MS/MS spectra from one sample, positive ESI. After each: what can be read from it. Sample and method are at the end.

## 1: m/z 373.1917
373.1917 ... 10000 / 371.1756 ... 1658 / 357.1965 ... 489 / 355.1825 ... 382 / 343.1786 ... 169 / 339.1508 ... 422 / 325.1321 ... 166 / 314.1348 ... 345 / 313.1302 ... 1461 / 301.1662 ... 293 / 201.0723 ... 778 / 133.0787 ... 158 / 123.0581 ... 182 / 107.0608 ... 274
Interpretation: Tentative composition C24H25N2O2+. Retention 2.8 min.

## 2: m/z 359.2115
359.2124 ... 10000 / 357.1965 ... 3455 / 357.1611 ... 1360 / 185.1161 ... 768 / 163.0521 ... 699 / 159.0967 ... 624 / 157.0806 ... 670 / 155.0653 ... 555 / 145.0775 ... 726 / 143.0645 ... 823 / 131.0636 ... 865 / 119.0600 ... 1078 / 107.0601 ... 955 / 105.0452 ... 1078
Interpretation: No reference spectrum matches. No confident formula. Small ions: 119.0600 C7H7N2+, 107.0601 C6H7N2+, 105.0452 C6H5N2+. Retention 2.7 min.

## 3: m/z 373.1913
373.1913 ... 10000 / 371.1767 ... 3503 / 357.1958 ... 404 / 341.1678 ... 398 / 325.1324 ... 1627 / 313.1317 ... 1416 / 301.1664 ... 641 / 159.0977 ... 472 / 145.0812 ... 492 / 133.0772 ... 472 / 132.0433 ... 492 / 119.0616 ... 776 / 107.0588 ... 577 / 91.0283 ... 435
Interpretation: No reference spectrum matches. No confident formula. Retention 2.8 min.

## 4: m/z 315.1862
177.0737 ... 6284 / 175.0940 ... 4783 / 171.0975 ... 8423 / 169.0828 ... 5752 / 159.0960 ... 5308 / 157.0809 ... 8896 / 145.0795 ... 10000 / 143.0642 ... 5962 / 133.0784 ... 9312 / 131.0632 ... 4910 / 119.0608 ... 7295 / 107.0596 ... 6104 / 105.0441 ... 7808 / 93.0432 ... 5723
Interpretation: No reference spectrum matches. No confident formula. Small ions: 119.0608 C7H7N2+. Retention 2.7 min.

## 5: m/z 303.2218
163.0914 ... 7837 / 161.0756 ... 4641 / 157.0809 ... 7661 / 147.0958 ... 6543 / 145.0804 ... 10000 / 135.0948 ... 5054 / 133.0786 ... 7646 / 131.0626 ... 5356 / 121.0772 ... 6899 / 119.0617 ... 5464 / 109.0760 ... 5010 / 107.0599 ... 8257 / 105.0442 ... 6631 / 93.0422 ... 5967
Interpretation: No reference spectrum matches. No confident formula. Retention 2.6 min.

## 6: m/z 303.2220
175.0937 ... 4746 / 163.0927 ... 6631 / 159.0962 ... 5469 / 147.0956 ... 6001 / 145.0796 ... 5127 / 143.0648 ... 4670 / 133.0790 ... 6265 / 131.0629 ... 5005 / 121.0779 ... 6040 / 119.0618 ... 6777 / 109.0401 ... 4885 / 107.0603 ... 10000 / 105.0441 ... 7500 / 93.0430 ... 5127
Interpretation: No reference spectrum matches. No confident formula. Retention 2.8 min.

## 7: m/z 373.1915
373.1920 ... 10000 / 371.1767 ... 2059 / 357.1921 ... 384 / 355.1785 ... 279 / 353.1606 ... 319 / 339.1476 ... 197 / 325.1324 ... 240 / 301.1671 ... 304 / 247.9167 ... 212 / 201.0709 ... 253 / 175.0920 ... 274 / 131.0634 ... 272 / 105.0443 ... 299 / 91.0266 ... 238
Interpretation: Tentative composition C24H25N2O2+. Retention 2.8 min.

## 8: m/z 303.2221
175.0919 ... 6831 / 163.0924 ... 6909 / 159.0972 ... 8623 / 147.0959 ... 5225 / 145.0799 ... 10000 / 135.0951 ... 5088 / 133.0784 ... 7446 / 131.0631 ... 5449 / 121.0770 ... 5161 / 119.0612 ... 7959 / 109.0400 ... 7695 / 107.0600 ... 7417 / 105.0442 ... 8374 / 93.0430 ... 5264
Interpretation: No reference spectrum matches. No confident formula. Retention 2.8 min.

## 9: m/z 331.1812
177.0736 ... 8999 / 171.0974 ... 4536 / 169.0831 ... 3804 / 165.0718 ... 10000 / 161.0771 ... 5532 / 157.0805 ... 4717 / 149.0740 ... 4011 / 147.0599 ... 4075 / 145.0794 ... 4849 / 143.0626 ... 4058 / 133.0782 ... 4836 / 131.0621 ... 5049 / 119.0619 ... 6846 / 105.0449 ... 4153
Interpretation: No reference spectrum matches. No confident formula. Small ions: 105.0449 C6H5N2+. Retention 2.7 min.

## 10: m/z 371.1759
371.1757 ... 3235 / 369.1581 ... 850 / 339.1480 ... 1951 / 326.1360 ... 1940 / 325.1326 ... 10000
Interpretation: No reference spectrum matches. No confident formula. Neutral losses: CH4O to 339.1480, C2H6O to 325.1326. Retention 2.6 min.

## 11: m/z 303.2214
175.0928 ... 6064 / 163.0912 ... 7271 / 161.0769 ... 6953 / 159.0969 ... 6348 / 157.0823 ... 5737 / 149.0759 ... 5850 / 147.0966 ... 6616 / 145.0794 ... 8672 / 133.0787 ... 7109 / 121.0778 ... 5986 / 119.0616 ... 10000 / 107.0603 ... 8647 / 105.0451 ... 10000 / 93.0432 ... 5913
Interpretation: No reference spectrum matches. No confident formula. Retention 2.8 min.

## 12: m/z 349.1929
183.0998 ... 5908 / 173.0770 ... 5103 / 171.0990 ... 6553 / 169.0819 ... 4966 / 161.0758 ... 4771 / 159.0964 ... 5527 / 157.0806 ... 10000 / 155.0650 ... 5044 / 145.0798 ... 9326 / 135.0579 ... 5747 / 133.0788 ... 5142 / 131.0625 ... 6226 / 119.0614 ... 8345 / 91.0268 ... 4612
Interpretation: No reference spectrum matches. No confident formula. Retention 2.6 min.

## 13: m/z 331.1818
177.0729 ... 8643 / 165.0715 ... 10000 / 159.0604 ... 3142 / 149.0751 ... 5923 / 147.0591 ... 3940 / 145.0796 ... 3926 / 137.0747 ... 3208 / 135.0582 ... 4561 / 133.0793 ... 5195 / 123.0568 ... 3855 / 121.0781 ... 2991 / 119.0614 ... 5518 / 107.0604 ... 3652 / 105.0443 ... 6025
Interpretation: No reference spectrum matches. No confident formula. Small ions: 107.0604 C6H7N2+, 105.0443 C6H5N2+. Retention 2.7 min.

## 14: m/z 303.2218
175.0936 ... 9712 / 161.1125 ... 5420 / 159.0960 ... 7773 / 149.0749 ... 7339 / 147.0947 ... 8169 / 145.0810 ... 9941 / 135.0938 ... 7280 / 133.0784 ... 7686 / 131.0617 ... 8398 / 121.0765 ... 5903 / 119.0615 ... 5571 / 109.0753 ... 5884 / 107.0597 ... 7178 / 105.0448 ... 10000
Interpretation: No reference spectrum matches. No confident formula. Retention 2.7 min.

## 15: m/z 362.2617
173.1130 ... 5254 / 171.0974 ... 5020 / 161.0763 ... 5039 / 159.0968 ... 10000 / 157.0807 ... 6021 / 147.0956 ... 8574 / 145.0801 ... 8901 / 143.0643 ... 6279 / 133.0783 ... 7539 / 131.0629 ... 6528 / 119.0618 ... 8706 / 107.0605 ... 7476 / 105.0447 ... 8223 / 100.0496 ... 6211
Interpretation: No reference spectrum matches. No confident formula. Small ions: 107.0605 C6H7N2+, 105.0447 C6H5N2+. Retention 2.8 min.

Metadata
Organism or sample type: Sarcophyton trocheliophorum
Acquired on: maXis
Sample: latitude and longitude as deposited: 7.18 N, 134.36 E; extract: dichloromethane-methanol (1:1); method: C18 reverse phase, ESI positive, maXis; material: soft coral tissue, dried
Study: Sarcophyton coral samples from Palau
Accession: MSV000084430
